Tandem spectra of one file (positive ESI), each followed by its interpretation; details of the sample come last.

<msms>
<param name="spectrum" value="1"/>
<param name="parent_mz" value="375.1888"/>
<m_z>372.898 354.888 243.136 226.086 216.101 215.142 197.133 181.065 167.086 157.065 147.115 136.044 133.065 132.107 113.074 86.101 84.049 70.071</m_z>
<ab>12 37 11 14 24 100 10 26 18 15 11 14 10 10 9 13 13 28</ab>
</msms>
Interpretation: Ion C15H27N4O7+, likely [M+H]+ of C15H26N4O7; structure open. This scan alone may not settle the call. Estimated probability 0.87. Elutes at 1.8 min.
Candidates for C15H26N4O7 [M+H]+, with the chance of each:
Asn-Glu-Leu, CC(C)CC(NC(=O)C(CCC(=O)O)NC(=O)C(N)CC(N)=O)C(=O)O (11%)
Asn-Glu-Ile, CCC(C)C(NC(=O)C(CCC(=O)O)NC(=O)C(N)CC(N)=O)C(=O)O (7%)
other (82%)

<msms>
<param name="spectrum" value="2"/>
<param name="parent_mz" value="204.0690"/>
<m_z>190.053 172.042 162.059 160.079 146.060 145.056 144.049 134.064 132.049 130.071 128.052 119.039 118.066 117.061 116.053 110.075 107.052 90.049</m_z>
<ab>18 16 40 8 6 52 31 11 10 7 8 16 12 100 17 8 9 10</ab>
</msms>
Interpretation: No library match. Ranked ion formulas (unconfirmed): C8H14NO3S+, score 0.85. Under C8H14NO3S+: peaks explained: 190.053 C7H12NO3S+, 172.042 C7H10NO2S+, 162.059 C6H12NO2S+, 144.049 C6H10NOS+, 134.064 C5H12NOS+, 116.053 C5H10NS+. Precursor loses CH4O to 172.042, C2H2O to 162.059, C2H4O2 to 144.049. Elutes at 3.0 min.

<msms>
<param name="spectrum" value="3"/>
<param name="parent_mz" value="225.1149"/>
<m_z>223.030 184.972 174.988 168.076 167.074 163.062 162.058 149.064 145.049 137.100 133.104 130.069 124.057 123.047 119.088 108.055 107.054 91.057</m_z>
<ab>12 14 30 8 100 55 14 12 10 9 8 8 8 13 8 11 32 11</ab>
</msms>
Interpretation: Ion formula C12H17O4+; adduct and structure open. This scan alone may not settle the call. Much of the strong signal is not assigned to this ion. Elutes at 3.4 min.

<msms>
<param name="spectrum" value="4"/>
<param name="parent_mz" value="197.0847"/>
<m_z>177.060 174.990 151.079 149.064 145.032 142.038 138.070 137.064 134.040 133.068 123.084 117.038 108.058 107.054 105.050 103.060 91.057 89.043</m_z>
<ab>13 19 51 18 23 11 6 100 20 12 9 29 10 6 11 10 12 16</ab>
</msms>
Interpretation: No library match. Ranked ion formulas (unconfirmed): C7H17O4S+, score 0.46. Precursor loses CH2O2 to 151.079, C2H4O2 to 137.064, CH2O2 + H2O to 133.068. Elutes at 3.5 min.

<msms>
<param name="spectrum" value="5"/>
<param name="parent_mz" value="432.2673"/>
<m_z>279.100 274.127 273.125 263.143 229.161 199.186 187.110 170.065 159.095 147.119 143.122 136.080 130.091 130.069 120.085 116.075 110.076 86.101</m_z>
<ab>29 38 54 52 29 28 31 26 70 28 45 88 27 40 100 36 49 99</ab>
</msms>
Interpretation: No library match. Formula: undetermined. Elutes at 3.8 min.

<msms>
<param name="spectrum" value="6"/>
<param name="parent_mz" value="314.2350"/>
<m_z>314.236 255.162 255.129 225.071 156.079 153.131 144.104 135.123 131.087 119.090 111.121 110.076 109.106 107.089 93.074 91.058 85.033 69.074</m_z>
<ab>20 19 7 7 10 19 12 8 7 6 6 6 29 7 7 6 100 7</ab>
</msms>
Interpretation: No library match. Formula: undetermined. Precursor loses C3H9N to 255.162. Elutes at 4.6 min.

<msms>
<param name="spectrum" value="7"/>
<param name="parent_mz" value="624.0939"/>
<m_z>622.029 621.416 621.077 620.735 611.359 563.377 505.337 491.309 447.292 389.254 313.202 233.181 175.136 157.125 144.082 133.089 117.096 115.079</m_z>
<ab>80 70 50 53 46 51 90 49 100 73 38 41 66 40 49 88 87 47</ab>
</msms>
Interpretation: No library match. Formula: undetermined. Elutes at 8.8 min.

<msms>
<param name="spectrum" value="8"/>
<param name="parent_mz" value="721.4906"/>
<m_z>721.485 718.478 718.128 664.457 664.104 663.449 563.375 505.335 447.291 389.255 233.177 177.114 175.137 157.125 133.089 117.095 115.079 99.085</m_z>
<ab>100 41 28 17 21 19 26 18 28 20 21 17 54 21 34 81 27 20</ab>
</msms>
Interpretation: Best ion formula, uncertain: C39H70NaO10+. The call may need more than this one scan. Elutes at 9.0 min.

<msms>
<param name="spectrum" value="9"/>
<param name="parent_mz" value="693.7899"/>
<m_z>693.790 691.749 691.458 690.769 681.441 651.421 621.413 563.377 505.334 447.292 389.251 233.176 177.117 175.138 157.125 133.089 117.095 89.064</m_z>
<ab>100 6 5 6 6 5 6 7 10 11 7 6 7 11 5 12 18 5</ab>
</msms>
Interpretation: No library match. Formula: undetermined. Elutes at 9.1 min.

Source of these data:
Source: Mus musculus
Acquired on: impact
Time: day 10 post-infection
Material: feces
Method: LC-MS C18 positive ESI, maXis Impact
Latitude and longitude as deposited: 32.84 N, 117.26 W
Health: healthy
Treatment: uninfected control
Infection phase: post
Extract: 50% methanol
MassIVE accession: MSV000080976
